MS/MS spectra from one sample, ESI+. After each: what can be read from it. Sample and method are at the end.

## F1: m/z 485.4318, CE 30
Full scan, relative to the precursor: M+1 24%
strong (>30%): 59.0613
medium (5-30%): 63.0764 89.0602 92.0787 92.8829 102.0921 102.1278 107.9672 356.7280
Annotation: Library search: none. No formula scored well. Small ions: 102.1278 C6H16N+, 102.0921 C5H12NO+, 89.0602 C4H9O2+. Retention time: 9.4 min.

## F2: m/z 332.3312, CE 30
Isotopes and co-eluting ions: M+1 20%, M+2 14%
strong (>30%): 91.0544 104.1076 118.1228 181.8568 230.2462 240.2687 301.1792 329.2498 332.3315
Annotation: Tentatively Benzyl-dimethyl-tetradecylammonium, CCCCCCCCCCCCCC[N+](C)(C)Cc1ccccc1 or a related isomer (C23H42N, [M]+). Much of the strong signal is not assigned to this ion. Retention time: 7.9 min.

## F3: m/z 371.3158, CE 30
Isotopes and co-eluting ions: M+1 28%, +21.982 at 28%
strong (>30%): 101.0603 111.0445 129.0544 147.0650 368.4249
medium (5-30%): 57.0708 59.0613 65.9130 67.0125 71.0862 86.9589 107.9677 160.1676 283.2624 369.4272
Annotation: Likely Di(2-ethylhexyl) adipate, CCCCC(CC)COC(=O)CCCCC(=O)OCC(CC)CCCC (C22H42O4, [M+H]+). Class: Fatty Acyls. (p = 0.80). Retention time: 8.6 min.
Annotated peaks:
  147.0650: C6H11O4+
  129.0544: C6H9O3+
  111.0445: C6H7O2+
  101.0603: C5H9O2+
  71.0862: C5H11+
  57.0708: C4H9+ from *CCCC
Candidates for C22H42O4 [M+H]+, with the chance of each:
  Di(2-ethylhexyl) adipate, CCCCC(CC)COC(=O)CCCCC(=O)OCC(CC)CCCC, p=80%
  Dioctyl adipate, CCCCCCCCOC(=O)CCCCC(=O)OCCCCCCCC, p=5%
  something else, p=15%

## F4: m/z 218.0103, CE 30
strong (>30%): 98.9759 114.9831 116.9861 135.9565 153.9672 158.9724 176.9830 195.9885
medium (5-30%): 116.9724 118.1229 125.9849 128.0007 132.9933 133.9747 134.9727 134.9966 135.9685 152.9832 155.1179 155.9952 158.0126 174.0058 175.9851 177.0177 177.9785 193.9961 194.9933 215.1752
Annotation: Reads as inorganic or metal-containing ion. (p = 0.80) The spectrum may be mixed. Retention time: 9.2 min.

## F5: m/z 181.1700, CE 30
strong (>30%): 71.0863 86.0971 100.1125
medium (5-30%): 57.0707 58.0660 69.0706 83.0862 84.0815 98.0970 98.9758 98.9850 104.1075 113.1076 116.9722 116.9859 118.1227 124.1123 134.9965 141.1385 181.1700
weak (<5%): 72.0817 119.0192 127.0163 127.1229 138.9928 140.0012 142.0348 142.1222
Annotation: Best ion formula, uncertain: C11H21N2+. (p = 0.79) The spectrum may be mixed. Retention time: 7.8 min.
Annotated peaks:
  181.1700: C11H21N2+ (precursor)
  141.1385: C8H17N2+ (C3H4 lost)
  124.1123: C8H14N+ (C3H7N lost)
  113.1076: C6H13N2+ (C5H8 lost)
  100.1125: C6H14N+ (C5H7N lost)
  98.0970: C6H12N+ (C5H9N lost)
  86.0971: C5H12N+ (C6H9N lost)
  84.0815: C5H10N+ (C6H11N lost)
  83.0862: C6H11+ (C5H10N2 lost)
  71.0863: C5H11+
  69.0706: C5H9+
  58.0660: C3H8N+
  57.0707: C4H9+

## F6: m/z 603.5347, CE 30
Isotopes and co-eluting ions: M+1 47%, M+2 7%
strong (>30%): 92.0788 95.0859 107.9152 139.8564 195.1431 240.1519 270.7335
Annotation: Best ion formula, uncertain: C39H71O4+. Much of the strong signal is not assigned to this ion. Retention time: 9.0 min.

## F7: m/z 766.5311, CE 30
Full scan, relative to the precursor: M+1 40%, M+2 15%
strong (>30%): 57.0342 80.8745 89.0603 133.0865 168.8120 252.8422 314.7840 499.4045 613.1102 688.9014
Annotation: Best ion formula, uncertain: C39H76NO13+. Much of the strong signal is not assigned to this ion. Retention time: 7.8 min.

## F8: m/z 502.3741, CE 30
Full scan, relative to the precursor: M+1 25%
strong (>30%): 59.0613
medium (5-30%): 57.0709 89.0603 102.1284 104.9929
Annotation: Best ion formula, uncertain: C27H52NO7+. Much of the strong signal is not assigned to this ion. Retention time: 9.3 min.

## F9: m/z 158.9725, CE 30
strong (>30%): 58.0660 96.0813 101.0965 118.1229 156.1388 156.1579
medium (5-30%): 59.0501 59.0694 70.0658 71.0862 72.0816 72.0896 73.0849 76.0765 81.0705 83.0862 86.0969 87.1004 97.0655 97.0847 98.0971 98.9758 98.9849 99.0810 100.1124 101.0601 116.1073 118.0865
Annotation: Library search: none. No formula scored well. The spectrum may be mixed. Retention time: 7.8 min.

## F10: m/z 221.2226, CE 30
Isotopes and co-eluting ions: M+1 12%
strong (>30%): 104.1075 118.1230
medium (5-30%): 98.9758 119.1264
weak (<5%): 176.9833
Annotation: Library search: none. No formula scored well. Small ions: 118.1230 C6H16NO+, 104.1075 C5H14NO+. Retention time: 8.6 min.

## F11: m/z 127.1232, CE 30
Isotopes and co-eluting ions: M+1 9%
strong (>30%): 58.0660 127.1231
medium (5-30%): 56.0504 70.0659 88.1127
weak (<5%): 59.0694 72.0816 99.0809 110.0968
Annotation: C7H15N2+; most likely C7H14N2 as [M+H]+. No structure assigned. (p = 0.71). Retention time: 9.0 min.
Annotated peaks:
  127.1231: C7H15N2+ (precursor)
  88.1127: C5H14N+ (C2HN lost)
  72.0816: C4H10N+ (C3H5N lost)
  70.0659: C4H8N+ (C3H7N lost)
  58.0660: C3H8N+ (C4H7N lost)
  56.0504: C3H6N+ (C4H9N lost)

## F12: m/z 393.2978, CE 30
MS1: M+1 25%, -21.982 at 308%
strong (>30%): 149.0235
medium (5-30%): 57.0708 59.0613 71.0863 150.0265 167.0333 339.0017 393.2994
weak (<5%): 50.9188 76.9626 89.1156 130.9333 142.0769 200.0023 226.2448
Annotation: The ion is C22H42NaO4+. Another ion of the same compound would help confirm this. Retention time: 8.5 min.

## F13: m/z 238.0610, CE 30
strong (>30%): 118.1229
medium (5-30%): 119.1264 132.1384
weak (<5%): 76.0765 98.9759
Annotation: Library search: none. No formula scored well. The spectrum may be mixed. Retention time: 8.7 min.

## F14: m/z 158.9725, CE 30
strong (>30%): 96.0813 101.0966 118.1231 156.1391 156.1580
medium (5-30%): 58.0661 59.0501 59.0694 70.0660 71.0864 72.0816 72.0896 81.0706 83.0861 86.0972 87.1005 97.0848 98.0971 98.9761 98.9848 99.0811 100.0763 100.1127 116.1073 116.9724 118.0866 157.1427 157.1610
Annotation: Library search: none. No formula scored well. The spectrum may be mixed. Retention time: 8.7 min.

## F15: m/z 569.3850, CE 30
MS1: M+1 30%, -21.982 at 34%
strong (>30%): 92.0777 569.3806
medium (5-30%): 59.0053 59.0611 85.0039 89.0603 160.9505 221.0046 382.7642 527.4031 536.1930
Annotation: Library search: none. No formula scored well. Small ions: 89.0603 C4H9O2+, 59.0611 C2H7N2+. Retention time: 9.4 min.

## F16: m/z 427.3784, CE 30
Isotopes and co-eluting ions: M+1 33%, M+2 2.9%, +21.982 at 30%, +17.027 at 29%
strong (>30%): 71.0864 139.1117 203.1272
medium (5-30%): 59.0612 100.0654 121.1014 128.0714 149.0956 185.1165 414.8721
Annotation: Best ion formula, uncertain: C26H51O4+. This scan alone may not settle the call. Retention time: 9.4 min.

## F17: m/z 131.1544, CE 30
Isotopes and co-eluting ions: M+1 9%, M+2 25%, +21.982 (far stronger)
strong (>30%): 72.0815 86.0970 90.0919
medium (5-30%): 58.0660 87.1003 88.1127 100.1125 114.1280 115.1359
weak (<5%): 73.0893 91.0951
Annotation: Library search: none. No formula scored well. Losses from the precursor: CH5N to 100.1125, C2H7N to 86.0970, C3H9N to 72.0815. Small ions: 114.1280 C7H16N+, 100.1125 C6H14N+, 88.1127 C5H14N+, 86.0970 C5H12N+, 72.0815 C4H10N+. Retention time: 8.1 min.

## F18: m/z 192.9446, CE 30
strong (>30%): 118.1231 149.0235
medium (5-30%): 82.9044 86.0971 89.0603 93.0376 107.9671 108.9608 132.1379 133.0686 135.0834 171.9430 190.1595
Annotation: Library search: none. No formula scored well. Retention time: 9.0 min.

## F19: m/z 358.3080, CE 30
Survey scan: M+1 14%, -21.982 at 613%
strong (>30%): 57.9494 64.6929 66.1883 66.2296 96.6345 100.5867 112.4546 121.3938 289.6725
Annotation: The ion is C22H41NNaO+. Another ion of the same compound would help confirm this. Much of the strong signal is not assigned to this ion. Retention time: 8.3 min.

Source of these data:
Organism: Homo sapiens
Mass spectrometer: Thermo Q Exactive Orbitrap
Material: cultured cells
Strain: mobilized peripheral blood CD34+ cells
Sample: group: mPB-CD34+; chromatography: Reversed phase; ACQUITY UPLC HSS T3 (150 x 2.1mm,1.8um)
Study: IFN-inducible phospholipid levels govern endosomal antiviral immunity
